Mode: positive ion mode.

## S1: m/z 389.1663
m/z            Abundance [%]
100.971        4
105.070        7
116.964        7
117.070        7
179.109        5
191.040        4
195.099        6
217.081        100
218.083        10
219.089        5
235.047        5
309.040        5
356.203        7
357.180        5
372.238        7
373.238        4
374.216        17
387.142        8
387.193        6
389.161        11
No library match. No formula scored well. Small ions: 117.070 C9H9+, 105.070 C8H9+. Elutes at 2.9 min.

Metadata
Species: Cyanobacteria
Acquired on: maXis
Dataset: Cyanobacteria Plate 32 33 34
